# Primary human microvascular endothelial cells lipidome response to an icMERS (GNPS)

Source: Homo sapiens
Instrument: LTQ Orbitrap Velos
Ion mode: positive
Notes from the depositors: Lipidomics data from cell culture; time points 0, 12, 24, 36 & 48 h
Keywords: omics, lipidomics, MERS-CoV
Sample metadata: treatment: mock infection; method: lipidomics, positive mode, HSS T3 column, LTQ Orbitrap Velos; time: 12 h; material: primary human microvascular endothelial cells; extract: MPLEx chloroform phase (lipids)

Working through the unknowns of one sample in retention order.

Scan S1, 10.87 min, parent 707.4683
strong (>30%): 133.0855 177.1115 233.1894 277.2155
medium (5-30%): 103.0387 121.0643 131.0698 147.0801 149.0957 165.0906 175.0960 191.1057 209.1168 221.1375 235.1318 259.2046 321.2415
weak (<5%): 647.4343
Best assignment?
Ranked ion formulas (unconfirmed): C40H67O10+ 0.55. The first would be C40H66O10 as [M+H]+. Under C40H67O10+: main product ions: 321.2415 C20H33O3+, 277.2155 C18H29O2+, 259.2046 C18H27O+, 235.1318 C14H19O3+, 233.1894 C16H25O+, 209.1168 C12H17O3+, 191.1057 C12H15O2+, 175.0960 C8H15O4+, 165.0906 C10H13O2+, 149.0957 C10H13O+, 147.0801 C10H11O+, 131.0698 C6H11O3+, 121.0643 C8H9O+, 103.0387 C4H7O3+.

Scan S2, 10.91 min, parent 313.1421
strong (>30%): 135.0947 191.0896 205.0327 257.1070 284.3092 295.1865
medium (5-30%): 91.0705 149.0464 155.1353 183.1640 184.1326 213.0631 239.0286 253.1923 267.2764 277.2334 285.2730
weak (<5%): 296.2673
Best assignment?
Composition C19H21O4+; not identified further. This scan alone may not settle the call. Some main peaks are unassigned, so the spectrum may be mixed.

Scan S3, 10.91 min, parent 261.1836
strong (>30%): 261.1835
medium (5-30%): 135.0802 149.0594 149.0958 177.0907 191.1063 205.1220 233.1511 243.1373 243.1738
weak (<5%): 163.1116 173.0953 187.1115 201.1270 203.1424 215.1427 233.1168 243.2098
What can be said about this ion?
Ion C17H25O2+, likely [M+H]+ of C17H24O2; structure open.
Peaks:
  m/z 261.1835 C17H25O2+ (precursor)
  m/z 243.1738 C17H23O+
  m/z 215.1427 C15H19O+
  m/z 205.1220 C13H17O2+
  m/z 203.1424 C14H19O+
  m/z 201.1270 C14H17O+
  m/z 191.1063 C12H15O2+
  m/z 187.1115 C13H15O+
  m/z 177.0907 C11H13O2+
  m/z 173.0953 C12H13O+
  m/z 163.1116 C11H15O+
  m/z 149.0958 C10H13O+
  m/z 149.0594 C9H9O2+
  m/z 135.0802 C9H11O+

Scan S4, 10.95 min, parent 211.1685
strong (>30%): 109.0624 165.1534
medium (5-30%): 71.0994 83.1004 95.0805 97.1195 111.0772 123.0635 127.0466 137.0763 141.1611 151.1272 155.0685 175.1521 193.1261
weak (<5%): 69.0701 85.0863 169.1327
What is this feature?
Composition C13H23O2+; not identified further. This scan alone may not settle the call. Some main peaks are unassigned, so the spectrum may be mixed.

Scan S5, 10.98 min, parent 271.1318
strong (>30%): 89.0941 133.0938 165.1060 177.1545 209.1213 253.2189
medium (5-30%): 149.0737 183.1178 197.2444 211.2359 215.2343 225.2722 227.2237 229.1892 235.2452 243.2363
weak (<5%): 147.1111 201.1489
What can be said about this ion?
Composition C17H19O3+; not identified further. This scan alone may not settle the call. Some main peaks are unassigned, so the spectrum may be mixed.

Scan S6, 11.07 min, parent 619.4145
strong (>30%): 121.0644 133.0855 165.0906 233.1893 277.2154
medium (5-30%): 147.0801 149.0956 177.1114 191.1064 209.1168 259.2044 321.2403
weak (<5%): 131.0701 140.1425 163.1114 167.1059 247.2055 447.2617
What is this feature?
Ranked ion formulas (unconfirmed): C31H59N2O10+ 0.29; C34H60NaO8+ 0.09. By mass alone: 149.0956 C10H13O+, 133.0855 C6H13O3+, 121.0644 C8H9O+. Commonly read as 133.0855 (polyethylene glycol unit), though other structures fit.

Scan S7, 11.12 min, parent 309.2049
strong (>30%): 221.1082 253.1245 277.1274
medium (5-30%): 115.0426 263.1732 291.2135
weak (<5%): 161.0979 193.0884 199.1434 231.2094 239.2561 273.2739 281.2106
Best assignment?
Composition C18H29O4+; not identified further. This scan alone may not settle the call. Some main peaks are unassigned, so the spectrum may be mixed.

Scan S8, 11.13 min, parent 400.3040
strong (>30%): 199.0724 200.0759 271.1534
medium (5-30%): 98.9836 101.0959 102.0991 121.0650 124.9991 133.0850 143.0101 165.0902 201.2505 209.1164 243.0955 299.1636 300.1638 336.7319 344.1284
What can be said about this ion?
Composition C22H42NO5+; not identified further. Some main peaks are unassigned, so the spectrum may be mixed.

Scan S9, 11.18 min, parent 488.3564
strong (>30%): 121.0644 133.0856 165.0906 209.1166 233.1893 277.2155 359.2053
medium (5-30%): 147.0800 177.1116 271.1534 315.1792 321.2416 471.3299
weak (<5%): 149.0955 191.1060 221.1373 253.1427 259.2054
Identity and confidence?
Likely CC(C)(C)CC(C)(C)c1ccc(OCCOCCOCCOCCOCCOCCO)cc1 (C26H46O7, [M+NH4]+). Likely class: Benzene and substituted derivatives.
Ranked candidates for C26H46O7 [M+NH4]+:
  0.73 CC(C)(C)CC(C)(C)c1ccc(OCCOCCOCCOCCOCCOCCO)cc1
  0.27 not listed
Peaks:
  m/z 471.3299 C26H47O7+
  m/z 359.2053 C18H31O7+
  m/z 315.1792 C16H27O6+
  m/z 271.1534 C14H23O5+
  m/z 233.1893 C16H25O+
  m/z 209.1166 C12H17O3+
  m/z 191.1060 C12H15O2+
  m/z 165.0906 C10H13O2+
  m/z 147.0800 C10H11O+
  m/z 121.0644 C8H9O+

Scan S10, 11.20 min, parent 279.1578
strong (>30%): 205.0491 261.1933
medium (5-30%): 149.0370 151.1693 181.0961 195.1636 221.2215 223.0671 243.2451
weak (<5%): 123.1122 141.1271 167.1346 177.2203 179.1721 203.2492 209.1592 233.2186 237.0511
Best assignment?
Composition C16H23O4+; not identified further. This scan alone may not settle the call. Some main peaks are unassigned, so the spectrum may be mixed.

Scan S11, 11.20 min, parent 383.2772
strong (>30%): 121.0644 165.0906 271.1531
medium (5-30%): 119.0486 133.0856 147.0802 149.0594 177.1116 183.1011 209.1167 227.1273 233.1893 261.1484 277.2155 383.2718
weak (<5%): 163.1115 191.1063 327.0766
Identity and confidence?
Likely Triton X-45(n=4), CC(C)(C)CC(C)(C)c1ccc(OCCOCCOCCOCCO)cc1 (C22H38O5, [M+H]+). Likely class: Benzene and substituted derivatives.
Ranked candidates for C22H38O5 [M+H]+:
  0.75 Triton X-45(n=4), CC(C)(C)CC(C)(C)c1ccc(OCCOCCOCCOCCO)cc1
  0.25 not listed
Peaks:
  m/z 277.2155 C18H29O2+
  m/z 271.1531 C14H23O5+
  m/z 233.1893 C16H25O+
  m/z 227.1273 C12H19O4+
  m/z 209.1167 C12H17O3+
  m/z 191.1063 C12H15O2+
  m/z 183.1011 C10H15O3+
  m/z 165.0906 C10H13O2+
  m/z 163.1115 C11H15O+
  m/z 149.0594 C9H9O2+
  m/z 147.0802 C10H11O+
  m/z 121.0644 C8H9O+
  m/z 119.0486 C8H7O+

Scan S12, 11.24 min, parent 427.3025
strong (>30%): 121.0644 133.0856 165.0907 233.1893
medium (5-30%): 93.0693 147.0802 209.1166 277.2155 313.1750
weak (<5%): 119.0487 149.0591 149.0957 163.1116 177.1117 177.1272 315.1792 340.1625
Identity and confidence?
[M+H]+ of C24H42O6; best candidate, uncertain: CC(C)(C)CC(C)(C)c1ccc(OCCOCCOCCOCCOCCO)cc1. Likely class: Benzene and substituted derivatives.
Ranked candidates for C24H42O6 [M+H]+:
  0.67 CC(C)(C)CC(C)(C)c1ccc(OCCOCCOCCOCCOCCO)cc1
  0.04 CCCCCC(C)(C)c1ccc(OCCOCCOCCOCCOCCO)cc1
  0.29 not listed
Peaks:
  m/z 277.2155 C18H29O2+
  m/z 233.1893 C16H25O+
  m/z 209.1166 C12H17O3+
  m/z 165.0907 C10H13O2+
  m/z 147.0802 C10H11O+
  m/z 121.0644 C8H9O+
  m/z 93.0693 C7H9+

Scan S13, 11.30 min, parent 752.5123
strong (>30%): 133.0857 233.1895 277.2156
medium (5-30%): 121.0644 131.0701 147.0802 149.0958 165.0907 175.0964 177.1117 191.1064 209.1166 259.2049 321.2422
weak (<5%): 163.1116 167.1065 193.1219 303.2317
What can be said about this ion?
Tentatively CC(C)(C)CC(C)(C)c1ccc(OCCOCCOCCOCCOCCOCCOCCOCCOCCOCCOCCOCCO)cc1 or a related isomer (C38H70O13, [M+NH4]+).
Ranked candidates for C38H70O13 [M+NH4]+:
  0.25 CC(C)(C)CC(C)(C)c1ccc(OCCOCCOCCOCCOCCOCCOCCOCCOCCOCCOCCOCCO)cc1
  0.17 CCCCCCCCc1ccc(OCCOCCOCCOCCOCCOCCOCCOCCOCCOCCOCCOCCO)cc1
  0.58 not listed
Peaks:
  m/z 321.2422 C20H33O3+
  m/z 303.2317 C20H31O2+
  m/z 277.2156 C18H29O2+
  m/z 259.2049 C18H27O+
  m/z 233.1895 C16H25O+
  m/z 209.1166 C12H17O3+
  m/z 193.1219 C12H17O2+
  m/z 191.1064 C12H15O2+
  m/z 177.1117 C8H17O4+
  m/z 175.0964 C8H15O4+
  m/z 167.1065 C10H15O2+
  m/z 165.0907 C10H13O2+
  m/z 149.0958 C10H13O+
  m/z 147.0802 C10H11O+
  m/z 133.0857 C6H13O3+
  m/z 131.0701 C6H11O3+
  m/z 121.0644 C8H9O+

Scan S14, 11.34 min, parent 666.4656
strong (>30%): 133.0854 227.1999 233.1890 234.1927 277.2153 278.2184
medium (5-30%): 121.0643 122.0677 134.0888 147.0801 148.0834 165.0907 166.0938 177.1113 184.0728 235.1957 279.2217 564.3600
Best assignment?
Ion formula probably C34H66NO11+. What was isolated is the M+2 isotope of that ion.

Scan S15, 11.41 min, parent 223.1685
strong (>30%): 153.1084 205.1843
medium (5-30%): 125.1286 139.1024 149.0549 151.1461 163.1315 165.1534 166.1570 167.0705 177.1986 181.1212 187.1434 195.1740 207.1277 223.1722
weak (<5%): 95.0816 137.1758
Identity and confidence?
Ion formula probably C14H23O2+. This scan alone may not settle the call. Some main peaks are unassigned, so the spectrum may be mixed.
